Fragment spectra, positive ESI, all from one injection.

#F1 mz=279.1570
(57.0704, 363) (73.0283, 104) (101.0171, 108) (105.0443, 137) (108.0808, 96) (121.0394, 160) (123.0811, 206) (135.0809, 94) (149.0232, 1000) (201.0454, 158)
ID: [M+H]+ of C16H22O4; a weak lead is Dibutyl phthalate, CCCCOC(=O)c1ccccc1C(=O)OCCCC or something close to it. Class: Benzene and substituted derivatives. Eluted at 22.4 min.
Peak formulas, by exact mass: 57.0704 C4H9+; 73.0283 C3H5O2+; 123.0811 C8H11O+; 135.0809 C9H11O+; 149.0232 C8H5O3+
Candidates for C16H22O4 [M+H]+, with the chance of each: Dibutyl phthalate, CCCCOC(=O)c1ccccc1C(=O)OCCCC, p=0.26; Butyl isobutyl phthalate, CCCCOC(=O)c1ccccc1C(=O)OCC(C)C, p=0.18; Diisobutyl phthalate, CC(C)COC(=O)c1ccccc1C(=O)OCC(C)C, p=0.10; none of these, p=0.46

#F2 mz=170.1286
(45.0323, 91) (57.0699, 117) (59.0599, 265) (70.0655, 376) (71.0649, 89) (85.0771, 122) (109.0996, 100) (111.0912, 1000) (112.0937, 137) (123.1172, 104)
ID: C8H16N3O+; most likely C8H15N3O as [M+H]+. No structure assigned. This scan alone may not settle the call. Eluted at 23.7 min.
Peak formulas, by exact mass: 57.0699 C4H9+; 59.0599 C2H7N2+; 70.0655 C4H8N+; 111.0912 C6H11N2+ (C2H5NO lost)

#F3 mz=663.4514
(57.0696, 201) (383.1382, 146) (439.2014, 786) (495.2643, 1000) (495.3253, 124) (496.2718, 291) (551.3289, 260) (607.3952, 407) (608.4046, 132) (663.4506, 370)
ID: [M+H]+ of C42H63O4P; probably Tris(2,4-di-tert-butylphenyl)phosphate, CC(C)(C)c1ccc(OP(=O)(Oc2ccc(C(C)(C)C)cc2C(C)(C)C)Oc2ccc(C(C)(C)C)cc2C(C)(C)C)c(C(C)(C)C)c1 or a near isomer. Eluted at 23.1 min.
Peak formulas, by exact mass: 57.0696 C4H9+; 383.1382 C22H24O4P+; 439.2014 C26H32O4P+; 495.2643 C30H40O4P+; 496.2718 C30H41O4P+•; 551.3289 C34H48O4P+; 663.4506 C42H64O4P+ (precursor)
Candidates for C42H63O4P [M+H]+, with the chance of each: Tris(2,4-di-tert-butylphenyl)phosphate, CC(C)(C)c1ccc(OP(=O)(Oc2ccc(C(C)(C)C)cc2C(C)(C)C)Oc2ccc(C(C)(C)C)cc2C(C)(C)C)c(C(C)(C)C)c1, p=0.48; tris(2,5-ditert-butylphenyl) phosphate, CC(C)(C)c1ccc(C(C)(C)C)c(OP(=O)(Oc2cc(C(C)(C)C)ccc2C(C)(C)C)Oc2cc(C(C)(C)C)ccc2C(C)(C)C)c1, p=0.06; tris(3,5-ditert-butylphenyl) phosphate, CC(C)(C)c1cc(OP(=O)(Oc2cc(C(C)(C)C)cc(C(C)(C)C)c2)Oc2cc(C(C)(C)C)cc(C(C)(C)C)c2)cc(C(C)(C)C)c1, p=0.05; tris(3,4-ditert-butylphenyl) phosphate, CC(C)(C)c1ccc(OP(=O)(Oc2ccc(C(C)(C)C)c(C(C)(C)C)c2)Oc2ccc(C(C)(C)C)c(C(C)(C)C)c2)cc1C(C)(C)C, p=0.05; none of these, p=0.36

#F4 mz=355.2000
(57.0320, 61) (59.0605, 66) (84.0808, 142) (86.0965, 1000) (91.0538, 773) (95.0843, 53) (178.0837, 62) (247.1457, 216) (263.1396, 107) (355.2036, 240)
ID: The ion is C21H27N2O3+. This scan alone may not settle the call. Eluted at 23.7 min.
Peak formulas, by exact mass: 59.0605 C2H7N2+; 84.0808 C5H10N+; 86.0965 C5H12N+; 91.0538 C7H7+; 95.0843 C7H11+; 247.1457 C19H19+; 263.1396 C14H19N2O3+ (C7H8 lost); 355.2036 C21H27N2O3+ (precursor)

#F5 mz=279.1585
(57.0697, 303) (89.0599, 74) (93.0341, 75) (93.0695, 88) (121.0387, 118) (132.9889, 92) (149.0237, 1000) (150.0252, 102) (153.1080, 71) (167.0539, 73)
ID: C16H23O4+; most likely C16H22O4 as [M+H]+. No structure assigned. Class: Benzene and substituted derivatives. Eluted at 23.1 min.
Peak formulas, by exact mass: 57.0697 C4H9+; 93.0341 C6H5O+; 93.0695 C7H9+; 149.0237 C8H5O3+
Candidates for C16H22O4 [M+H]+, with the chance of each: Dibutyl phthalate, CCCCOC(=O)c1ccccc1C(=O)OCCCC, p=0.10; Diisobutyl phthalate, CC(C)COC(=O)c1ccccc1C(=O)OCC(C)C, p=0.04; none of these, p=0.86

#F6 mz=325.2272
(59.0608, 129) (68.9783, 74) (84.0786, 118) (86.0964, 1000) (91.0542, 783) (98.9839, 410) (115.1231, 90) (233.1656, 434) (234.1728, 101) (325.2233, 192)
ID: [M]+ of C21H29N2O, probably Denatonium, CC[N+](CC)(CC(=O)Nc1c(C)cccc1C)Cc1ccccc1. Eluted at 23.4 min.
Peak formulas, by exact mass: 59.0608 C2H7N2+; 86.0964 C5H12N+; 91.0542 C7H7+ benzyl/tropylium; 115.1231 C6H15N2+; 233.1656 C14H21N2O+ (C7H8 lost); 234.1728 C14H22N2O+•; 325.2233 C21H29N2O+ (precursor)
Candidates for C21H29N2O [M]+, with the chance of each: Denatonium, CC[N+](CC)(CC(=O)Nc1c(C)cccc1C)Cc1ccccc1, p=0.85; none of these, p=0.15

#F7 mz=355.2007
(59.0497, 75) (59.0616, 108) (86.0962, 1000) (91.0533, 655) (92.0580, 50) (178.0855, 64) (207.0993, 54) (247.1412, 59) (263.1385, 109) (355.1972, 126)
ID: Small ions: 86.0962 C5H12N+, 59.0497 C3H7O+. Possible markers: 86.0962 (leucine or isoleucine immonium). No formula scored well. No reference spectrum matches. Eluted at 24.1 min.

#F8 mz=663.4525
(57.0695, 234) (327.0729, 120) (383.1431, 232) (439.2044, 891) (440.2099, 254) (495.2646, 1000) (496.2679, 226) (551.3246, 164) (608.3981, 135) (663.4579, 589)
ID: Small ions: 57.0695 C4H9+. No formula scored well. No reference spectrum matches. Eluted at 22.7 min.

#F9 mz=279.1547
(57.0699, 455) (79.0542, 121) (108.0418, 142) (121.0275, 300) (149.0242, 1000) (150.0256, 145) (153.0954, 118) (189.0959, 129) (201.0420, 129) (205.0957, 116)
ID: Best ion formula, uncertain: C14H24NaO4+. This scan alone may not settle the call. Eluted at 23.1 min.

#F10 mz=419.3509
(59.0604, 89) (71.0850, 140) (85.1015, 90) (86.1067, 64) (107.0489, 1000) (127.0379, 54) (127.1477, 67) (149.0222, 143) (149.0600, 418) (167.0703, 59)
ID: C27H47O3+; most likely C27H46O3 as [M+H]+. No structure assigned. Class: Fatty Acyls. Eluted at 22.7 min.
Peak formulas, by exact mass: 71.0850 C5H11+; 85.1015 C6H13+; 107.0489 C7H7O+; 127.0379 C6H7O3+; 127.1477 C9H19+; 149.0600 C9H9O2+; 167.0703 C9H11O3+
Candidates for C27H46O3 [M+H]+, with the chance of each: octadecyl 3-(4-hydroxyphenyl)propanoate, CCCCCCCCCCCCCCCCCCOC(=O)CCc1ccc(O)cc1, p=0.29; none of these, p=0.71

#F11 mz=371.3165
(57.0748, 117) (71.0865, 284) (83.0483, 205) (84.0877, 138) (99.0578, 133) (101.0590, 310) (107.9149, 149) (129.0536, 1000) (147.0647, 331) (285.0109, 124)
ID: Best ion formula, uncertain: C22H43O4+. Eluted at 22.8 min.
Peak formulas, by exact mass: 71.0865 C5H11+; 83.0483 C5H7O+; 101.0590 C5H9O2+; 129.0536 C6H9O3+; 147.0647 C6H11O4+

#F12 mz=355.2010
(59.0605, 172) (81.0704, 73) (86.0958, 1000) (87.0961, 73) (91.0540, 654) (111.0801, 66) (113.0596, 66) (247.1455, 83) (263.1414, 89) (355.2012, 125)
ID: Best ion formula, uncertain: C21H27N2O3+. This scan alone may not settle the call. Eluted at 23.0 min.
Peak formulas, by exact mass: 59.0605 C2H7N2+; 81.0704 C6H9+; 86.0958 C5H12N+; 91.0540 C7H7+; 111.0801 C7H11O+; 113.0596 C6H9O2+; 263.1414 C19H19O+ (C2H8N2O2 lost); 355.2012 C21H27N2O3+ (precursor)

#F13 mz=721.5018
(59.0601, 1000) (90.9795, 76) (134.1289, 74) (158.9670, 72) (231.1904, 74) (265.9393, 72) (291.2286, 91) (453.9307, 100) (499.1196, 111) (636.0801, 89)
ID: Small ions: 134.1289 C5H16N3O+, 59.0601 C2H7N2+. No formula scored well. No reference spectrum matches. Eluted at 23.6 min.

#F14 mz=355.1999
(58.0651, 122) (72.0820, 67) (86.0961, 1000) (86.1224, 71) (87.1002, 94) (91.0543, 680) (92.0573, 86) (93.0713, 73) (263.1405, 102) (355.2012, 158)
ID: Best ion formula, uncertain: C21H27N2O3+. This scan alone may not settle the call. Eluted at 22.6 min.
Peak formulas, by exact mass: 58.0651 C3H8N+; 86.0961 C5H12N+; 91.0543 C7H7+; 263.1405 C19H19O+ (C2H8N2O2 lost); 355.2012 C21H27N2O3+ (precursor)

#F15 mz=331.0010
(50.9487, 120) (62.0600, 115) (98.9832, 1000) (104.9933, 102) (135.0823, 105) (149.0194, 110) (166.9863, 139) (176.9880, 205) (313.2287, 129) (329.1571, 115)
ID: Small ions: 62.0600 C2H8NO+. No formula scored well. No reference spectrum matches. Eluted at 22.6 min.

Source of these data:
Source: Nepenthes x ventrata
Mass spectrometer: Bruker Daltonics maXis series
Run details: method: diluted 1:10 injection, positive mode; extract: non-polar (MTBE); material: pitcher tissue; time: 72 h; treatment: fed Drosophila melanogaster
Dataset: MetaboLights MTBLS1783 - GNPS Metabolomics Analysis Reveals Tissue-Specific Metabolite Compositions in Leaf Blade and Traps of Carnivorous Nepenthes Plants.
